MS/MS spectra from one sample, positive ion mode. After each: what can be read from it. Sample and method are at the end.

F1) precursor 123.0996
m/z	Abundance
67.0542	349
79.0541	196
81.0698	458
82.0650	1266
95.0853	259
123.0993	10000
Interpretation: Not annotated. It comes off at 941 s.

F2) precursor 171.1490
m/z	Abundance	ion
51.0019	261
55.0543	457	C4H7+
57.0337	487	C3H5O+
57.0701	4868	C4H9+
72.0443	4588	C3H6NO+ (C6H13N lost)
73.0284	4437
77.0069	290
83.0854	1129	C6H11+ (C3H8N2O lost)
89.0709	5860	C3H9N2O+ (C6H10 lost)
101.0596	1400
111.0802	641	C7H11O+ (C2H8N2 lost)
113.0597	373
125.0959	426	C8H13O+ (CH6N2 lost)
129.0911	676
157.0495	857
157.0607	429
171.1489	10000	C9H19N2O+ precursor
Interpretation: Likely formula C9H18N2O ([M+H]+, ion C9H19N2O+). It comes off at 941 s.
Chance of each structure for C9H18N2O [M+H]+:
- 3-Cyclohexyl-1,1-dimethylurea, CN(C)C(=O)NC1CCCCC1 (0.29)
- something else (0.71)

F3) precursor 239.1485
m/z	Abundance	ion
89.0596	10000	C4H9O2+
123.0802	867	C8H11O+
130.0863	524
133.0858	4592	C6H13O3+
177.1115	494	C8H17O4+ (C2H6O2 lost)
239.1487	1042	C10H23O6+ precursor
Interpretation: Likely pentaethylene glycol, OCCOCCOCCOCCOCCO or a close isomer (C10H22O6, [M+H]+). It comes off at 938 s.
Chance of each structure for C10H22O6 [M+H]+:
- pentaethylene glycol, OCCOCCOCCOCCOCCO (0.47)
- something else (0.53)

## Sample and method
Source: Komagataella phaffii
Mass spectrometer: Q Exactive HF
Preparation in this study: Acquity HSS T3 reverse phase column (2.1 x 150 mm, 1.8 um); A: water 0.1% formic acid, B: 95% acetonitrile; Q Exactive HF, DDA, positive mode.
Method: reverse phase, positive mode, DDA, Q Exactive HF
Title: Komagataella phaffii metabolites RP ACN
